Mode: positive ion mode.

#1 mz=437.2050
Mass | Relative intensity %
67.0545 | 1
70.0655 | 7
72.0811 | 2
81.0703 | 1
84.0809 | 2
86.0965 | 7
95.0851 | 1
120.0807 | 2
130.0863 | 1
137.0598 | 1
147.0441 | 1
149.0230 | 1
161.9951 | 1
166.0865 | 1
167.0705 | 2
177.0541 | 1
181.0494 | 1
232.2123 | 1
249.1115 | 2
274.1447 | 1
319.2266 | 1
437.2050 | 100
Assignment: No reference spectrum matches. No confident formula. Fragments with one fitting formula: 86.0965 C5H12N+, 84.0809 C5H10N+, 70.0655 C4H8N+. RT = 2.9 min

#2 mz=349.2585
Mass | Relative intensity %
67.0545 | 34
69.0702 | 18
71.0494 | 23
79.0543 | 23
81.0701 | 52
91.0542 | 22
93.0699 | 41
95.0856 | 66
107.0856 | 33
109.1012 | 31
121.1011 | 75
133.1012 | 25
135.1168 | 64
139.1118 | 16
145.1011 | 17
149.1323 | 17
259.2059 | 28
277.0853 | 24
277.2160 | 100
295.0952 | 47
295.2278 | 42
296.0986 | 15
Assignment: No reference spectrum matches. No confident formula. Neutral losses: 3 H2O to 295.2278. Fragments with one fitting formula: 135.1168 C10H15+, 121.1011 C9H13+, 95.0856 C7H11+. RT = 3.0 min

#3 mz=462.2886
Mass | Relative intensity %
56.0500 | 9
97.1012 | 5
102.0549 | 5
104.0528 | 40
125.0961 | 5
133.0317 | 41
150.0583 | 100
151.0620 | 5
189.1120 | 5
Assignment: Fragment formulas: 150.0583 C5H12NO2S+, 133.0317 C5H9O2S+, 104.0528 C4H10NS+, 56.0500 C3H6N+. Ion formula probably C23H44NO6S+. (p = 0.72). RT = 2.9 min

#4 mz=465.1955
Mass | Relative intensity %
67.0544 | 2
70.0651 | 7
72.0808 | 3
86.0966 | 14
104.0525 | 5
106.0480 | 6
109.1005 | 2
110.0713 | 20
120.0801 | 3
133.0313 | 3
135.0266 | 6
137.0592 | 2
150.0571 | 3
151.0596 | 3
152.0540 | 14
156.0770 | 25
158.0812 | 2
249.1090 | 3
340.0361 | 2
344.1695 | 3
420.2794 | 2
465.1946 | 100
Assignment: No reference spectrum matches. No confident formula. Fragments with one fitting formula: 110.0713 C5H8N3+, 86.0966 C5H12N+, 70.0651 C4H8N+. RT = 2.9 min

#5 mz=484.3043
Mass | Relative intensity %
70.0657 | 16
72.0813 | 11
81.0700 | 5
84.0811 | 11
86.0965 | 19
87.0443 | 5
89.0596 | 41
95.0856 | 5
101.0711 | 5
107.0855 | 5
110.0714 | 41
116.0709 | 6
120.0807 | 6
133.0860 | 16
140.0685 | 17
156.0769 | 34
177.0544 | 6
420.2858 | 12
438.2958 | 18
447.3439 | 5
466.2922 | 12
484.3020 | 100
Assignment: Ion formula probably C24H42N3O7+. This scan alone may not settle the call. (p = 0.70). RT = 3.0 min

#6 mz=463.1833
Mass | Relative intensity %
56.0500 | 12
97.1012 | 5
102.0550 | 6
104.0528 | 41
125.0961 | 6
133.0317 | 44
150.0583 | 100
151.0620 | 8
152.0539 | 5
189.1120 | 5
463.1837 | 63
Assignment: Assigned ions: 125.0961 C8H13O+, 56.0500 C3H6N+. Ion formula probably C24H28N2NaO6+. Much of the strong signal is not assigned to this ion. RT = 3.0 min

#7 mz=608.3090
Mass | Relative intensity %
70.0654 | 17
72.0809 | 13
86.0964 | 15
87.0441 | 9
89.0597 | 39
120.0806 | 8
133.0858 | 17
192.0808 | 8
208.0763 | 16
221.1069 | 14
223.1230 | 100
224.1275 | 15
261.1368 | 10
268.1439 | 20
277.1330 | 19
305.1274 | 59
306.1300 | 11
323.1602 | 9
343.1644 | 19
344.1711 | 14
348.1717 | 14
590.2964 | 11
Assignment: Main product ions: 343.1644 C19H23N2O4+, 277.1330 C18H17N2O+, 268.1439 C16H18N3O+, 223.1230 C15H15N2+, 208.0763 C14H10NO+, 70.0654 C4H8N+. Ion C32H42N5O7+, likely [M+H]+ of C32H41N5O7; structure open. (p = 0.83). RT = 2.9 min

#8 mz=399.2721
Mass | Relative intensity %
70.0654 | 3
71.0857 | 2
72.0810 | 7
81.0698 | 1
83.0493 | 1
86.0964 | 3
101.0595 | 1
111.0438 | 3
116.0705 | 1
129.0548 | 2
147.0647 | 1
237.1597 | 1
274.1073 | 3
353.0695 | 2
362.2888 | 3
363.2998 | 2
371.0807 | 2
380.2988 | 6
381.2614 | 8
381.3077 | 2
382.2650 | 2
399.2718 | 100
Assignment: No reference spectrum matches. No confident formula. Neutral losses: H2O to 381.2614. Fragments with one fitting formula: 86.0964 C5H12N+, 72.0810 C4H10N+, 70.0654 C4H8N+. RT = 3.0 min

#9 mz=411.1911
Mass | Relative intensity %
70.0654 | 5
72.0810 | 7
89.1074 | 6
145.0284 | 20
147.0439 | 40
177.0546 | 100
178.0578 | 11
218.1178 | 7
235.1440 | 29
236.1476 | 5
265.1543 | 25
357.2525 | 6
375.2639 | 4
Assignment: Likely COc1cc(C=CC(=O)NCCCCNC(=O)C=Cc2ccc(O)cc2)ccc1O (C23H26N2O5, [M+H]+). Class: Cinnamic acids and derivatives. (p = 0.71). RT = 3.1 min.
Chance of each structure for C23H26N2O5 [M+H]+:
- 0.71 COc1cc(C=CC(=O)NCCCCNC(=O)C=Cc2ccc(O)cc2)ccc1O
- 0.04 Coumaroyl feruloylputrescine, COc1cc(C=CC(=O)N(CCCCN)C(=O)C=Cc2ccc(O)cc2)ccc1O
- 0.25 none of these

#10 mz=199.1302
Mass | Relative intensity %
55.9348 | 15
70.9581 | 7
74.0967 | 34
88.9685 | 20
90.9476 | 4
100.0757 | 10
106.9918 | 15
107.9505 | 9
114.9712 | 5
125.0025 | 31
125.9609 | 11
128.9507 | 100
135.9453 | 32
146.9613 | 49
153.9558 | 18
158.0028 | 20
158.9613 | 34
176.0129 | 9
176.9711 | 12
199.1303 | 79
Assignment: Ion formula probably C9H20NaO3+. This ion alone may not settle the call. Much of the strong signal is not assigned to this ion. RT = 2.9 min

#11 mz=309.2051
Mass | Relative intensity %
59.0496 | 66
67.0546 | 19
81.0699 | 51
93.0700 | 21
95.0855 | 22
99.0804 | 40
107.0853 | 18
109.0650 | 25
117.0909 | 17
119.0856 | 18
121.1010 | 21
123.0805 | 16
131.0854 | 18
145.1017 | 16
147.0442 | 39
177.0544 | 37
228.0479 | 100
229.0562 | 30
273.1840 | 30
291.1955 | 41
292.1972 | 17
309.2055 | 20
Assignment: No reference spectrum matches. No confident formula. Neutral losses: H2O to 291.1955, 2 H2O to 273.1840. Fragments with one fitting formula: 99.0804 C6H11O+, 81.0699 C6H9+, 59.0496 C3H7O+. RT = 3.0 min

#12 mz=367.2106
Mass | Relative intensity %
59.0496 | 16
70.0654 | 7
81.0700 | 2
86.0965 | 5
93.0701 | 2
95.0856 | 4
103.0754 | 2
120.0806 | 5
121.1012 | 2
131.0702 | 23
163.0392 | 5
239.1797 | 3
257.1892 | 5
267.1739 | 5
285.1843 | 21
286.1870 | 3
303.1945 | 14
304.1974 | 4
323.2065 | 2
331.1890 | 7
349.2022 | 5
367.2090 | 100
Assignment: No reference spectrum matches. No confident formula. Neutral losses: 2 H2O to 331.1890, CH2O2 + H2O to 303.1945. Fragments with one fitting formula: 131.0702 C6H11O3+, 70.0654 C4H8N+, 59.0496 C3H7O+. RT = 2.9 min

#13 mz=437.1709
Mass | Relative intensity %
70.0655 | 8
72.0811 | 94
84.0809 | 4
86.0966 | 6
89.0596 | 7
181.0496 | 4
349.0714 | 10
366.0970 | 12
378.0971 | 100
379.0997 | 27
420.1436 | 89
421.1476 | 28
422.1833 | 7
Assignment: Fragments: 420.1436 C24H22NO6+, 378.0971 C21H16NO6+, 366.0970 C20H16NO6+, 349.0714 C20H13O6+, 72.0811 C4H10N+, 70.0655 C4H8N+. Ion formula probably C24H25N2O6+. (p = 0.82). RT = 2.9 min

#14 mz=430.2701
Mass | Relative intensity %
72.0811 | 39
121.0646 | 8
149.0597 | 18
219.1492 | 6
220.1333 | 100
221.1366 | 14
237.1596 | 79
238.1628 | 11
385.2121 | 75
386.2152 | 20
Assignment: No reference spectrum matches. Tentative formulas, best first: C24H36N3O4+ (85% of fragment height). The first would be C24H35N3O4 as [M+H]+. Under C24H36N3O4+: assigned ions: 385.2121 C22H29N2O4+, 237.1596 C13H21N2O2+, 220.1333 C13H18NO2+, 72.0811 C4H10N+. Neutral losses: C2H7N to 385.2121. RT = 3.0 min

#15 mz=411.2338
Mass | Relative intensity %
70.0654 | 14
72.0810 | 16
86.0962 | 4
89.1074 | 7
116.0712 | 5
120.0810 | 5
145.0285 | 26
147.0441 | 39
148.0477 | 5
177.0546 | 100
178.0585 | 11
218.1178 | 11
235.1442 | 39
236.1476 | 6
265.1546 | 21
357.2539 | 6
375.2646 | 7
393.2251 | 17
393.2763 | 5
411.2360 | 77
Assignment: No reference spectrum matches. No confident formula. Fragments with one fitting formula: 89.1074 C4H13N2+, 72.0810 C4H10N+, 70.0654 C4H8N+. RT = 3.0 min

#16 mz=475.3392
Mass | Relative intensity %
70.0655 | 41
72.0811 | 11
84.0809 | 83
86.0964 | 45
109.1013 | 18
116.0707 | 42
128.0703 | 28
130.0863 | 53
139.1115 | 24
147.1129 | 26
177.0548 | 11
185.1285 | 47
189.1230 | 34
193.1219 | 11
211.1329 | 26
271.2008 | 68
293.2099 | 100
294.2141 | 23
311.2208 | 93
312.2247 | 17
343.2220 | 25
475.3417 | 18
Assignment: Fragments: 311.2208 C18H31O4+, 84.0809 C5H10N+. Ion formula probably C24H47N2O7+. (p = 0.59). RT = 3.0 min

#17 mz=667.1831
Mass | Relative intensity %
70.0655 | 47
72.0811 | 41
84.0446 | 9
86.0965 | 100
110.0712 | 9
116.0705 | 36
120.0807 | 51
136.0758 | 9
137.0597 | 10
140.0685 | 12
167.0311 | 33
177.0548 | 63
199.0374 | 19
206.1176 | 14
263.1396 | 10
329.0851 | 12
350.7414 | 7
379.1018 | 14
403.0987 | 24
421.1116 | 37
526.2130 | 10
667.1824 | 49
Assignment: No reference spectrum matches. No confident formula. Fragments with one fitting formula: 120.0807 C8H10N+, 86.0965 C5H12N+, 70.0655 C4H8N+. RT = 2.9 min

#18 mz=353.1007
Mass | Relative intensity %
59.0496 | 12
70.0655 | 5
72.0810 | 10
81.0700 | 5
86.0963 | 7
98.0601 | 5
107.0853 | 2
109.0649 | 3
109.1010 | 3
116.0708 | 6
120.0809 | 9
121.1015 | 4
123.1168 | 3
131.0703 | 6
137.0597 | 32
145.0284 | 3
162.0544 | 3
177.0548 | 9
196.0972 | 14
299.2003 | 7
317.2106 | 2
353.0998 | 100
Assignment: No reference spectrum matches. Tentative formulas, best first: C12H21N2O8S+ (92% of fragment height). Under C12H21N2O8S+: peaks explained: 196.0972 C10H14NO3+, 137.0597 C8H9O2+, 72.0810 C4H10N+, 59.0496 C3H7O+. RT = 2.9 min

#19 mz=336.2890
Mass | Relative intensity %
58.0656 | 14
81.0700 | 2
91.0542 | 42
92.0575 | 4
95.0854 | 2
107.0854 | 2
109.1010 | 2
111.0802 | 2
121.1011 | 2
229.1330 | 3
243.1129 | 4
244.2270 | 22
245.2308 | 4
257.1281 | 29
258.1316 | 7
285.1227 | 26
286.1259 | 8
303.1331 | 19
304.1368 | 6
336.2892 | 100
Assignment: Fragments: 244.2270 C14H30NO2+, 91.0542 C7H7+. Ion C21H38NO2+, likely [M]+ of C21H38NO2; structure open. RT = 3.0 min

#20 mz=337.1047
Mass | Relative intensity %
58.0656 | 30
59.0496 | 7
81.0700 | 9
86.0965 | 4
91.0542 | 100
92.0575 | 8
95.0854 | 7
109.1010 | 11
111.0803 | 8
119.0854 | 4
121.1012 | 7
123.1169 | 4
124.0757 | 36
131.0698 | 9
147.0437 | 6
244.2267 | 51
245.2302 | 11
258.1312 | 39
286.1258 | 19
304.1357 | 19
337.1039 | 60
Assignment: Ion formula C18H18NaO5+; adduct and structure open. This ion alone may not settle the call. RT = 3.0 min

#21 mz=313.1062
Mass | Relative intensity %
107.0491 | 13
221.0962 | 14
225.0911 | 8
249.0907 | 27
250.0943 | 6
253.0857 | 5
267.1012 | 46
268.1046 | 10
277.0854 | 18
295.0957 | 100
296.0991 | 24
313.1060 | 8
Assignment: Main product ions: 295.0957 C18H15O4+, 267.1012 C17H15O3+, 249.0907 C17H13O2+. Ion C18H17O5+, likely [M+H]+ of C18H16O5; structure open. (p = 0.88). RT = 2.9 min

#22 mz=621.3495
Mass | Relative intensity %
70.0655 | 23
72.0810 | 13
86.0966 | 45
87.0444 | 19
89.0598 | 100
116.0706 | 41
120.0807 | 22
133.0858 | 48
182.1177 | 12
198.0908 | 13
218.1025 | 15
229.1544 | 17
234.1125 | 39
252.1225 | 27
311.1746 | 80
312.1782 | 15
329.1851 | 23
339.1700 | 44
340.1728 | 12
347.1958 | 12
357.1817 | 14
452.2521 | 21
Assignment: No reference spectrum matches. No confident formula. Fragments with one fitting formula: 133.0858 C6H13O3+, 89.0598 C4H9O2+, 86.0966 C5H12N+. RT = 3.0 min

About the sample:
Source: Mus musculus
Instrument: Q Exactive
Sample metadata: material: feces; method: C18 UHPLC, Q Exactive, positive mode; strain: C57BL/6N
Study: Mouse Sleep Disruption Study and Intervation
Keywords: Sleep Disruption
Accession: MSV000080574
